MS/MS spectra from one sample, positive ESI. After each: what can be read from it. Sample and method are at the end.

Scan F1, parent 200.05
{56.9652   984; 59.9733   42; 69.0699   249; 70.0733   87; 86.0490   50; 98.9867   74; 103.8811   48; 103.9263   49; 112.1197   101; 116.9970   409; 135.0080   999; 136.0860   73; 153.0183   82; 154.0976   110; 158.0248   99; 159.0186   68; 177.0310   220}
Low-mass fragments fit 69.0699 C5H9+. No formula scored well. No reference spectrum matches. RT = 10.3 min

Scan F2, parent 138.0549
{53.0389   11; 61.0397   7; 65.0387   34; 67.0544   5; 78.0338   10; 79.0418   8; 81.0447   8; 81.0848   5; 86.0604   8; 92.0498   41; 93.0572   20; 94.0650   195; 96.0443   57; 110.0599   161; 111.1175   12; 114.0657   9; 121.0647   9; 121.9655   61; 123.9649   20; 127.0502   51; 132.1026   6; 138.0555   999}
Low-mass fragments fit 110.0599 C6H8NO+, 96.0443 C5H6NO+, 94.0650 C6H8N+, 92.0498 C6H6N+, 65.0387 C5H5+, 53.0389 C4H5+. No formula scored well. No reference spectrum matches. RT = 10.4 min

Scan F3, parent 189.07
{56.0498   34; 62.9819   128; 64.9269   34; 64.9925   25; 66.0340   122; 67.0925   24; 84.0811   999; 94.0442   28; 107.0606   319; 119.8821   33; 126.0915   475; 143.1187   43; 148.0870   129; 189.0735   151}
Low-mass fragments fit 126.0915 C7H12NO+, 84.0811 C5H10N+, 66.0340 C4H4N+. Possible markers: 84.0811 (lysine or pipecolate immonium). No formula scored well. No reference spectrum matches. RT = 10.6 min

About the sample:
Sample origin: Homo sapiens
MS platform: Q Exactive
Study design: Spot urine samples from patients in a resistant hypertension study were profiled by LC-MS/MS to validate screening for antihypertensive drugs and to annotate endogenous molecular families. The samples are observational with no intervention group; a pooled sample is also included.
Sample metadata: extract: chloroform/methanol/water (1:3:1); clinical group: resistant hypertension patients; method: pHILIC, Q Exactive, positive mode MS/MS; smoking: NonSmoker; material: urine
Dataset: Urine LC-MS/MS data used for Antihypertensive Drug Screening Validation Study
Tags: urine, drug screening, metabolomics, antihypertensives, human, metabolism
